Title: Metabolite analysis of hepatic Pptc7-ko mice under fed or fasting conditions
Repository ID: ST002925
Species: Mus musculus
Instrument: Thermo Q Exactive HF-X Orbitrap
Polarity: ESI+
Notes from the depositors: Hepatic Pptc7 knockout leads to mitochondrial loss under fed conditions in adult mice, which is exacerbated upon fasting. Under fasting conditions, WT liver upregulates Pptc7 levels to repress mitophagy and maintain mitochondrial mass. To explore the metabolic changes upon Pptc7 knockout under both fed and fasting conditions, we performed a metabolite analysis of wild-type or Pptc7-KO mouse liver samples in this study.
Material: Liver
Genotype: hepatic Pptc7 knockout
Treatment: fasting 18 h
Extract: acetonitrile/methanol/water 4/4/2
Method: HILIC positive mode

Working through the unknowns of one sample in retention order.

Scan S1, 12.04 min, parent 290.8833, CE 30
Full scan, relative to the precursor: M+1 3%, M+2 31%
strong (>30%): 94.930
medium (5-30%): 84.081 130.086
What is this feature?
By mass alone: 84.081 C5H10N+. No confident formula. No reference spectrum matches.

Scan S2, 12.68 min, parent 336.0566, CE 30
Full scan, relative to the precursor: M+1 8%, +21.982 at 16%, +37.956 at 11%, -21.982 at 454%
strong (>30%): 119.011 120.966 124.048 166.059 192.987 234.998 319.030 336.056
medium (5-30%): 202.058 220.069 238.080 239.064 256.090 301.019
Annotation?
Ion C8H16N3NaO8P+, likely [M+Na]+ of C8H16N3O8P; structure open.
Possible structures for C8H16N3O8P [M+Na]+ (probability): Phosphoribosylformylglycineamidine, NC(CNC=O)=NC1OC(COP(=O)(O)O)C(O)C1O, p=0.40; phosphoribosylformylglycinamidine, N=C(N)CN(C=O)C1OC(COP(=O)(O)O)C(O)C1O, p=0.06; N=C(N)CC(=O)NC1OC(COP(=O)(O)O)C(O)C1O (in silico), p=0.04; something else, p=0.50
Annotated peaks: 336.056 = C8H16N3NaO8P+ (precursor); 239.064 = C8H12N2NaO5+ (loss of H4NO3P); 238.080 = C8H13N3NaO4+ (loss of H3PO4); 202.058 = C3H13N3O5P+; 192.987 = C3H7NaO6P+; 166.059 = C5H9N3NaO2+; 124.048 = C3H7N3NaO+; 119.011 = C5H4NaO2+

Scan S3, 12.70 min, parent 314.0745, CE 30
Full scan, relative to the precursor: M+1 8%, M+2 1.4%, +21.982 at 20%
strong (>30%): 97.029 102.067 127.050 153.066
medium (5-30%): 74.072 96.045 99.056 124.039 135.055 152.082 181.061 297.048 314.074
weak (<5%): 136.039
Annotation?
Ion formula probably C8H17N3O8P+.
Possible structures for C8H16N3O8P [M+H]+ (probability): Phosphoribosylformylglycineamidine, NC(CNC=O)=NC1OC(COP(=O)(O)O)C(O)C1O, p=0.41; phosphoribosylformylglycinamidine, N=C(N)CN(C=O)C1OC(COP(=O)(O)O)C(O)C1O, p=0.05; something else, p=0.54
Annotated peaks: 314.074 = C8H17N3O8P+ (precursor); 153.066 = C7H9N2O2+; 152.082 = C7H10N3O+; 135.055 = C7H7N2O+; 127.050 = C5H7N2O2+; 124.039 = C6H6NO2+; 102.067 = C3H8N3O+; 99.056 = C4H7N2O+; 97.029 = C5H5O2+; 96.045 = C5H6NO+

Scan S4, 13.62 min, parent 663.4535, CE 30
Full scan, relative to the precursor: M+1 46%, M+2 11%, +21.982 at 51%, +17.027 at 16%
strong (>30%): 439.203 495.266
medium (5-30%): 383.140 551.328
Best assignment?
Ion formula C42H64O4P+; adduct and structure open.

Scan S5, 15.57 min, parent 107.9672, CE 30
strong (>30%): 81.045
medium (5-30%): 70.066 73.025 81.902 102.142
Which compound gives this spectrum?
No confident formula. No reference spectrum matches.

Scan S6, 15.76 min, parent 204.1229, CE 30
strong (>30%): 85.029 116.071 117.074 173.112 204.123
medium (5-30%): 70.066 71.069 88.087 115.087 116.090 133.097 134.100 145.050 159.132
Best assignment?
Ion formula C9H18NO4+; adduct and structure open. The spectrum may be mixed.

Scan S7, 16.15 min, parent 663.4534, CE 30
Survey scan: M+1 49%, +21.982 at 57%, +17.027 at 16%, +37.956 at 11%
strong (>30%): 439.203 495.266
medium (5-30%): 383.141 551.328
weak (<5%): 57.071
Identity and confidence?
Ion formula C42H64O4P+; adduct and structure open.

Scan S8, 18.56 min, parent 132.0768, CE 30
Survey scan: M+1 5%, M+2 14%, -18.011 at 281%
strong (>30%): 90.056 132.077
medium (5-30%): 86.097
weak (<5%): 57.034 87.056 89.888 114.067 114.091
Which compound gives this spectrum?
[M+H]+ of C4H9N3O2, probably Creatine, CN(CC(=O)O)C(=N)N.
Possible structures for C4H9N3O2 [M+H]+ (probability): Creatine, CN(CC(=O)O)C(=N)N, p=0.88; something else, p=0.12
Annotated peaks: 132.077 = C4H10N3O2+ (precursor); 90.056 = C3H8NO2+ (loss of CH2N2)

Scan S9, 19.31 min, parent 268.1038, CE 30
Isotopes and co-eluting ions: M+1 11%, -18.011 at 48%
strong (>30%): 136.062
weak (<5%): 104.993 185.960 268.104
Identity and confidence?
Ion C10H14N5O4+, likely [M+H]+ of C10H13N5O4; structure open.
Possible structures for C10H13N5O4 [M+H]+ (probability): Adenosine, Nc1ncnc2c1ncn2C1OC(CO)C(O)C1O, p=0.33; 2-(hydroxymethyl)-5-(2-imino-1H-purin-9-yl)oxolane-3,4-diol, N=c1nc2c(c[nH]1)ncn2C1OC(CO)C(O)C1O, p=0.07; 2-(6-aminopurin-9-yl)-5-methoxyoxolane-3,4-diol, COC1OC(n2cnc3c(N)ncnc32)C(O)C1O, p=0.04; 2-(6-aminopurin-9-yl)oxane-3,4,5-triol, Nc1ncnc2c1ncn2C1OCC(O)C(O)C1O, p=0.03; something else, p=0.53
Annotated peaks: 268.104 = C10H14N5O4+ (precursor); 136.062 = C5H6N5+

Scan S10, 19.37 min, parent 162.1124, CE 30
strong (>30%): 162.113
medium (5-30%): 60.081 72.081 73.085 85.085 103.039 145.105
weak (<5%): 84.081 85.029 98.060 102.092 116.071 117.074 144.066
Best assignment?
Ion formula C7H16NO3+; adduct and structure open. The spectrum may be mixed.
Annotated peaks: 162.113 = C7H16NO3+ (precursor); 116.071 = C5H10NO2+ (loss of C2H6O); 103.039 = C4H7O3+ (loss of C3H9N); 102.092 = C5H12NO+ (loss of C2H4O2); 98.060 = C5H8NO+ (loss of C2H8O2); 85.029 = C4H5O2+ (loss of C3H11NO); 84.081 = C5H10N+ (loss of C2H6O3); 72.081 = C4H10N+ (loss of C3H6O3); 60.081 = C3H10N+

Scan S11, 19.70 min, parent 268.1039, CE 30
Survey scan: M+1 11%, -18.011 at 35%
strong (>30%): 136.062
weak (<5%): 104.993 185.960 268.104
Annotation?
[M+H]+ of C10H13N5O4; a weak lead is Adenosine, Nc1ncnc2c1ncn2C1OC(CO)C(O)C1O or something close to it.
Possible structures for C10H13N5O4 [M+H]+ (probability): Adenosine, Nc1ncnc2c1ncn2C1OC(CO)C(O)C1O, p=0.32; 2-(hydroxymethyl)-5-(2-imino-1H-purin-9-yl)oxolane-3,4-diol, N=c1nc2c(c[nH]1)ncn2C1OC(CO)C(O)C1O, p=0.05; 2-(6-aminopurin-9-yl)-5-methoxyoxolane-3,4-diol, COC1OC(n2cnc3c(N)ncnc32)C(O)C1O, p=0.04; 2-(6-aminopurin-9-yl)oxane-3,4,5-triol, Nc1ncnc2c1ncn2C1OCC(O)C(O)C1O, p=0.03; something else, p=0.56
Annotated peaks: 268.104 = C10H14N5O4+ (precursor); 136.062 = C5H6N5+

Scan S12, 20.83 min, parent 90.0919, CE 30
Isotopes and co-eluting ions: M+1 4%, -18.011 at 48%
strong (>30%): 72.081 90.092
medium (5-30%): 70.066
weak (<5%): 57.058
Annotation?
Neutral losses: H2O to 72.081. By mass alone: 72.081 C4H10N+. No confident formula. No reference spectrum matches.

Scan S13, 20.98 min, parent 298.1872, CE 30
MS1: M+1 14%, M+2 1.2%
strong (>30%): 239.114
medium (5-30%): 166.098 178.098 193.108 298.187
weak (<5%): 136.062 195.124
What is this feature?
Ion formula probably C13H24N5O3+. Class: Carboxylic acids and derivatives.
Possible structures for C13H24N5O3 [M]+ (probability): Diphthamide, C[N+](C)(C)C(CCc1nc(CC(N)C(=O)O)c[nH]1)C(N)=O, p=0.26; something else, p=0.74
Annotated peaks: 298.187 = C13H24N5O3+ (precursor); 239.114 = C10H15N4O3+ (loss of C3H9N); 193.108 = C9H13N4O+; 178.098 = C9H12N3O+; 166.098 = C8H12N3O+

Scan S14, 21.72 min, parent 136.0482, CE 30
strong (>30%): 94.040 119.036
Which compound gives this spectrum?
Ion formula C4H7N3NaO+; adduct and structure open. Another ion of the same compound would help confirm this. The spectrum may be mixed.

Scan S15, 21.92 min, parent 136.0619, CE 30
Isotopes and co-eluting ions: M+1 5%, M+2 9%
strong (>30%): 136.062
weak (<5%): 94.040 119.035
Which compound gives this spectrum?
Ion formula C5H6N5+; adduct and structure open.
Annotated peaks: 136.062 = C5H6N5+ (precursor); 119.035 = C5H3N4+ (loss of NH3); 94.040 = C4H4N3+ (loss of CH2N2)

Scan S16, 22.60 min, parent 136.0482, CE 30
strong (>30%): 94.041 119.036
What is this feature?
Ion formula C4H7N3NaO+; adduct and structure open. Another ion of the same compound would help confirm this. The spectrum may be mixed.

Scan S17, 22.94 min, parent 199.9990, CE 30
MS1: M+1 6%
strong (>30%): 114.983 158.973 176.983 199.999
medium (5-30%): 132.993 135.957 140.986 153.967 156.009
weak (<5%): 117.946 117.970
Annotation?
Likely inorganic or metal-containing ion.

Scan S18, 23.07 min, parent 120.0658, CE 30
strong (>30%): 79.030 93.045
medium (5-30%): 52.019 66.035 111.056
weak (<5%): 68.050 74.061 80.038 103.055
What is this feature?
No confident formula. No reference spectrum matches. The spectrum may be mixed.

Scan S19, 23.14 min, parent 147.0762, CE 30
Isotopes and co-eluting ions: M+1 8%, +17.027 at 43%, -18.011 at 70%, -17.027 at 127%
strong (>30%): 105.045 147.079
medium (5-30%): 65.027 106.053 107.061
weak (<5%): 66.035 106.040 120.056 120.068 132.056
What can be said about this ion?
No confident formula. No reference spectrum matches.

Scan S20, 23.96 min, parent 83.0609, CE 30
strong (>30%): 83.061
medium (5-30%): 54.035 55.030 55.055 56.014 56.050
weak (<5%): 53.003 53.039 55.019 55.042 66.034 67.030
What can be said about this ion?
Ion formula probably C4H7N2+. The spectrum may be mixed.
Possible structures for C4H6N2 [M+H]+ (probability): Fomepizole, Cc1cn[nH]c1, p=0.31; propanimidoyl cyanide, CCC(=N)C#N, p=0.07; 4-methylimidazole, Cc1cnc[nH]1, p=0.06; 2-Methylimidazole, Cc1ncc[nH]1, p=0.05; something else, p=0.51
Annotated peaks: 83.061 = C4H7N2+ (precursor); 66.034 = C4H4N+ (loss of NH3); 56.050 = C3H6N+ (loss of HCN); 55.030 = C2H3N2+ (loss of C2H4); 54.035 = C3H4N+ (loss of CH3N)
